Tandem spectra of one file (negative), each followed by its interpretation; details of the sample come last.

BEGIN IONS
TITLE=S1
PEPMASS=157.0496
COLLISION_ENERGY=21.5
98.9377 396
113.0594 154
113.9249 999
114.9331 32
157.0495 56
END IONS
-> Likely inorganic or metal-containing ion. (p = 0.80) The spectrum may be mixed. Eluted at 25.1 min.

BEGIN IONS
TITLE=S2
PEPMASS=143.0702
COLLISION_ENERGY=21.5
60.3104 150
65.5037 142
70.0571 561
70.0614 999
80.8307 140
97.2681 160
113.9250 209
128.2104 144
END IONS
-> Likely inorganic or metal-containing ion. A better scan would help confirm this. (p = 0.78) The spectrum may be mixed. Eluted at 25.2 min.

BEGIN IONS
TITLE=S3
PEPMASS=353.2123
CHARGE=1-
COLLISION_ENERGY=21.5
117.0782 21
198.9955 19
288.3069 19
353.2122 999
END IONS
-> Ion formula probably C23H29O3-. A better scan would help confirm this. Eluted at 25.1 min.

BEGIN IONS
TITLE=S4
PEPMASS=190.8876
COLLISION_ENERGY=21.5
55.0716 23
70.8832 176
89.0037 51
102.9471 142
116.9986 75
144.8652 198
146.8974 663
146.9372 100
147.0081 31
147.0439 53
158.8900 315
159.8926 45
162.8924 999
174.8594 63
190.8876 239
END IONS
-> Likely inorganic or metal-containing ion. (p = 0.80). Eluted at 25.1 min.

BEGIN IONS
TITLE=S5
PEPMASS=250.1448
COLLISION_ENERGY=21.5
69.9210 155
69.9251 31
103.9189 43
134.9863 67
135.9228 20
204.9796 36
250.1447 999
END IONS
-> Likely inorganic or metal-containing ion. A better scan would help confirm this. (p = 0.78). Eluted at 25.2 min.

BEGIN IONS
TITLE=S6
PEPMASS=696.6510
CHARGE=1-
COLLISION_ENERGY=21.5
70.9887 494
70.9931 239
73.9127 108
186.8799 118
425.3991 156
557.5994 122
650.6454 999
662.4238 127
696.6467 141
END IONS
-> Ion formula probably C43H86NO5-. Eluted at 25.2 min.

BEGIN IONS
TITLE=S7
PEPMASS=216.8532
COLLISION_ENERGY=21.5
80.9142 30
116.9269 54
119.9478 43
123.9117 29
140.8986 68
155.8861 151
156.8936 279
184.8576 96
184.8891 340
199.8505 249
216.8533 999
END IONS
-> Likely inorganic or metal-containing ion. (p = 0.80) The spectrum may be mixed. Eluted at 25.1 min.

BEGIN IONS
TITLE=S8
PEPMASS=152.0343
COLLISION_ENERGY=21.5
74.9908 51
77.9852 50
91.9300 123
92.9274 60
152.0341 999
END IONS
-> Likely inorganic or metal-containing ion. A better scan would help confirm this. (p = 0.78). Eluted at 25.2 min.

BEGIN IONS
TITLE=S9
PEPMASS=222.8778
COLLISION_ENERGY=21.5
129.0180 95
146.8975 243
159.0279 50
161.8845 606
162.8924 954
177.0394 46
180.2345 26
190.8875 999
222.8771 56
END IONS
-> Likely inorganic or metal-containing ion. (p = 0.80). Eluted at 25.1 min.

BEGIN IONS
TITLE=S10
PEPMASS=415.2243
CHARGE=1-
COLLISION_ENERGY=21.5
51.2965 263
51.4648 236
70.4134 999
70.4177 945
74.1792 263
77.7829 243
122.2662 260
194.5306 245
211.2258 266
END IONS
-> Ion formula probably C23H31N2O5-. Another ion of the same compound would help confirm this. Much of the strong signal is not assigned to this ion. Eluted at 25.2 min.

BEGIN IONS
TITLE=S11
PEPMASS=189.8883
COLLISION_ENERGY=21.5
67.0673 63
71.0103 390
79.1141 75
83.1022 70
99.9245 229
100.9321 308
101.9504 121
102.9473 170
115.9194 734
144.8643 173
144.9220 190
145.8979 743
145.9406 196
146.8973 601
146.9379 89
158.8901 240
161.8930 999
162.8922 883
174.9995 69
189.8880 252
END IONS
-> Likely inorganic or metal-containing ion. (p = 0.80) The spectrum may be mixed. Eluted at 25.1 min.

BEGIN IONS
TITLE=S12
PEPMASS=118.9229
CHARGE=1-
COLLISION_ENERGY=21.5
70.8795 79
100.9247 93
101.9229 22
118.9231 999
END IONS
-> Likely inorganic or metal-containing ion. (p = 0.80) The spectrum may be mixed. Eluted at 25.1 min.

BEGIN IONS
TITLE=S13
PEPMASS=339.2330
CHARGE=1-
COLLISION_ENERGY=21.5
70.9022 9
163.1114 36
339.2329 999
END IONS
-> Ion formula C23H31O2-; adduct and structure open. A better scan would help confirm this. Eluted at 25.1 min.

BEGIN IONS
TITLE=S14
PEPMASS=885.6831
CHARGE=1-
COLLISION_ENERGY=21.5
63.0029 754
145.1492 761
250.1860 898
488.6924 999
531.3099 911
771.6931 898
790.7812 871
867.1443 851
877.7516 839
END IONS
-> Ion formula probably C54H93O9-. A better scan would help confirm this. Eluted at 25.1 min.

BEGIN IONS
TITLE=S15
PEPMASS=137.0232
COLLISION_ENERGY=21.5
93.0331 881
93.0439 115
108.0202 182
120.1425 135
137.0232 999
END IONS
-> Likely inorganic or metal-containing ion. A better scan would help confirm this. (p = 0.78). Eluted at 25.1 min.

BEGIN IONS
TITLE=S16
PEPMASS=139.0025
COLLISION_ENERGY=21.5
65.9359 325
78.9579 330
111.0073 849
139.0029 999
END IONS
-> Likely inorganic or metal-containing ion. A better scan would help confirm this. (p = 0.78) The spectrum may be mixed. Eluted at 25.2 min.

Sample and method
Sample origin: Solanum lycopersicum
Mass spectrometer: Thermo Q Exactive Plus Orbitrap
Preparation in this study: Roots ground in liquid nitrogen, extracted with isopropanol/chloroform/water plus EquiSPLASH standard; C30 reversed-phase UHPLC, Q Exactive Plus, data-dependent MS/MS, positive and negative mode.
Strain: Moneymaker
Material: roots
Extract: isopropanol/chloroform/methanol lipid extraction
Method: C30 reversed phase, negative mode
Treatment: hypoxia (48 h waterlogging)
Dataset: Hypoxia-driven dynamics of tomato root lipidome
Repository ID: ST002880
